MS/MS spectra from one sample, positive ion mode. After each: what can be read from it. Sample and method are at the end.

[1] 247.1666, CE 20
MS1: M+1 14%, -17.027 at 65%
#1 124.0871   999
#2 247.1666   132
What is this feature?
Best ion formula, uncertain: C12H19N6+. A better scan would help confirm this. (p = 0.88). Observed at 16.7 min.
Peak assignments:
- 124.0871 C6H10N3+ (C6H9N3 lost)
- 247.1666 C12H19N6+ (precursor)

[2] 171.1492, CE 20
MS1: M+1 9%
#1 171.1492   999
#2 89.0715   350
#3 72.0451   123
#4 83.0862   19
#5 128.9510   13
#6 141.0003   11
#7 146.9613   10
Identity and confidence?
[M+H]+ of C9H18N2O; best candidate, uncertain: 3-Cyclohexyl-1,1-dimethylurea, CN(C)C(=O)NC1CCCCC1. (p = 0.66). Observed at 17.1 min.
Ranked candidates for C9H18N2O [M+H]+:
- 3-Cyclohexyl-1,1-dimethylurea, CN(C)C(=O)NC1CCCCC1 (66%)
- none of these (34%)
Peak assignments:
- 72.0451 C3H6NO+ (C6H13N lost)
- 83.0862 C6H11+ (C3H8N2O lost)
- 89.0715 C3H9N2O+ (C6H10 lost)
- 171.1492 C9H19N2O+ (precursor)

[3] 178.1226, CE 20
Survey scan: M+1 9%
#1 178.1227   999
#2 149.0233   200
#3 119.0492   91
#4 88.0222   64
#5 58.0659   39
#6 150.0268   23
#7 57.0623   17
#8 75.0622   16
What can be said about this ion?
Best ion formula, uncertain: C11H16NO+. Observed at 16.8 min.

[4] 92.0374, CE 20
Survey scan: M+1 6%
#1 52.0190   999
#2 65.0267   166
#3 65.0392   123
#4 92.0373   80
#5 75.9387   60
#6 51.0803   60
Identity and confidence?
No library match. No formula scored well. Neutral losses: HCN to 65.0267. Observed at 16.5 min.

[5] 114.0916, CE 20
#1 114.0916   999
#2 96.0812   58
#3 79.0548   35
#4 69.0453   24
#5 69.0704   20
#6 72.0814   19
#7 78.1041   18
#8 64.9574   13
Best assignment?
[M+H]+ of C6H11NO; best candidate, uncertain: Caprolactam, OC1=NCCCCC1. (p = 0.52) The spectrum may be mixed. Observed at 17.6 min.
Ranked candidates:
- Caprolactam, OC1=NCCCCC1 as [M+H]+ (52%)
- Aminocaproic acid, NCCCCCC(=O)O as [M+H-H2O]+ (5%)
- Cyclohexanone oxime, ON=C1CCCCC1 as [M+H]+ (5%)
- none of these (38%)
Peak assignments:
- 69.0704 C5H9+ (CH3NO lost)
- 72.0814 C4H10N+ (C2H2O lost)
- 79.0548 C6H7+ (H2O + NH3 lost)
- 96.0812 C6H10N+ (H2O lost)
- 114.0916 C6H12NO+ (precursor)

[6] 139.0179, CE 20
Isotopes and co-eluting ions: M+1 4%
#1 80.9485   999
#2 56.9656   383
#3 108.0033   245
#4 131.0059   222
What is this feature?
Likely inorganic or metal-containing ion. (p = 0.65). Observed at 16.7 min.

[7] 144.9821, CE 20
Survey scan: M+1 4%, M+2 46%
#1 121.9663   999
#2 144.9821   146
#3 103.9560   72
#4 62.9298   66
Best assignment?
Likely inorganic or metal-containing ion. (p = 0.80). Observed at 16.7 min.

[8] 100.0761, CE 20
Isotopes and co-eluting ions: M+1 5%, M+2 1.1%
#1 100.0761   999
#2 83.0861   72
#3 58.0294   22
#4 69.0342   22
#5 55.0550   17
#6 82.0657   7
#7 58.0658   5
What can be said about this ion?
Best ion formula, uncertain: C5H10NO+. Observed at 16.7 min.

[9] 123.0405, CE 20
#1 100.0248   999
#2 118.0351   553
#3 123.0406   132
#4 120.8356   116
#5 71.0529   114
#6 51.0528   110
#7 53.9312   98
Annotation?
Probably not a sample metabolite as such: magnesium adduct ion, MgC4H7N2O+. A better scan would help confirm this. (p = 0.88) The spectrum may be mixed. Observed at 17.7 min.

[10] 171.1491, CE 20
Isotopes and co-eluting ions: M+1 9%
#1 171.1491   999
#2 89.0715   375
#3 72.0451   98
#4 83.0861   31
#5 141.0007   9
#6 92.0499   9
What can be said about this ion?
[M+H]+ of C9H18N2O; best candidate, uncertain: 3-Cyclohexyl-1,1-dimethylurea, CN(C)C(=O)NC1CCCCC1. (p = 0.66). Observed at 17.7 min.
Ranked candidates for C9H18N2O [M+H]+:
- 3-Cyclohexyl-1,1-dimethylurea, CN(C)C(=O)NC1CCCCC1 (66%)
- none of these (34%)
Peak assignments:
- 72.0451 C3H6NO+ (C6H13N lost)
- 83.0861 C6H11+ (C3H8N2O lost)
- 89.0715 C3H9N2O+ (C6H10 lost)
- 171.1491 C9H19N2O+ (precursor)

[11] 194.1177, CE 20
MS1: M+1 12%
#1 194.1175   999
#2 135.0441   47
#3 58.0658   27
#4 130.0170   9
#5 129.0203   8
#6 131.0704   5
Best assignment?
Likely formula C11H15NO2 ([M+H]+, ion C11H16NO2+). (p = 0.72). Observed at 16.6 min.
Ranked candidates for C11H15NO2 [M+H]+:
- 1,3-Benzodioxolylbutanamine, CCC(N)Cc1ccc2c(c1)OCO2 (28%)
- 3-[[ethyl(methyl)amino]methyl]benzoic acid, CCN(C)Cc1cccc(C(=O)O)c1 (4%)
- none of these (68%)
Peak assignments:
- 58.0658 C3H8N+ (C8H8O2 lost)
- 135.0441 C8H7O2+ (C3H9N lost)
- 194.1175 C11H16NO2+ (precursor)

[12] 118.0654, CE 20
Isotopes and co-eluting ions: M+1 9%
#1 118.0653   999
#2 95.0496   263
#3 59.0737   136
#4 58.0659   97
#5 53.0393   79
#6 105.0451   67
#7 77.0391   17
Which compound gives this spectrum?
Best ion formula, uncertain: C8H8N+. Observed at 17.7 min.

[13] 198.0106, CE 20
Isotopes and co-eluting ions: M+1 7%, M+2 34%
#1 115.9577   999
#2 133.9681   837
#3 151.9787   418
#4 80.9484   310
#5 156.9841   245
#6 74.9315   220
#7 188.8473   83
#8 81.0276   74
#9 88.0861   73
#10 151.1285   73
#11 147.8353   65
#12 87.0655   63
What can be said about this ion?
Likely inorganic or metal-containing ion. (p = 0.80). Observed at 17.1 min.

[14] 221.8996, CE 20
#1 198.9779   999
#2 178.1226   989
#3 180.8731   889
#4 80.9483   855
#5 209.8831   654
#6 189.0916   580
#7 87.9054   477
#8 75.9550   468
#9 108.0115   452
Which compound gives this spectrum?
Likely inorganic or metal-containing ion. (p = 0.65). Observed at 17.7 min.

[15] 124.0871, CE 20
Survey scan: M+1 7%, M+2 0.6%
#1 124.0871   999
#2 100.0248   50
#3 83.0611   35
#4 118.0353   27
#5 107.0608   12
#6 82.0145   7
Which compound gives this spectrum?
The ion is C6H10N3+. Observed at 17.5 min.

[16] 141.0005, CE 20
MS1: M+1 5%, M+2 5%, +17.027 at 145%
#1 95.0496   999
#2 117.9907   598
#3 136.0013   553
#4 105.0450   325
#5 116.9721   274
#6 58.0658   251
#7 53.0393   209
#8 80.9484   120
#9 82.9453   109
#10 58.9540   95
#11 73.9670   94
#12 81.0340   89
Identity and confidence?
The ion is C6H5O2S+. Much of the strong signal is not assigned to this ion. Observed at 17.3 min.

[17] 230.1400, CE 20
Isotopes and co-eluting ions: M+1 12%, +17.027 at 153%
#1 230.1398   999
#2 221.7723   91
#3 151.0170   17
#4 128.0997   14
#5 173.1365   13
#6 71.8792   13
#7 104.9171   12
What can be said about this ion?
The ion is C12H16N5+. A better scan would help confirm this. Observed at 17.3 min.

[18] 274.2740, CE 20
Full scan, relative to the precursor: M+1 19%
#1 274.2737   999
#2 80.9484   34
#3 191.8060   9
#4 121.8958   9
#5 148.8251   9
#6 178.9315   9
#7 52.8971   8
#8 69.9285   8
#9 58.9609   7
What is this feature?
Best ion formula, uncertain: C16H36NO2+. Observed at 16.7 min.

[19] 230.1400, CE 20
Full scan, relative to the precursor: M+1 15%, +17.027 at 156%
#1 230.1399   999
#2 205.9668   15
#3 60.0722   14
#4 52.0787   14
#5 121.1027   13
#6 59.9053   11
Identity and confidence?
The ion is C12H16N5+. A better scan would help confirm this. Observed at 16.6 min.

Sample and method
Instrument: Thermo Q Exactive HF hybrid Orbitrap
Study design: Particulate metabolites were measured in surface seawater near the Hawaiian coast during a volcanic eruption. Stations differ in impact from lava-driven upwelling, with one station inside a phytoplankton bloom and another oligotrophic. The study asks how community metabolism differs between them.
Run type: pooled QC
Sample: material: Phytoplankton
Dataset: Kīlauea lava fuels phytoplankton bloom in the North Pacific Ocean - study of particulate metabolites
Accession: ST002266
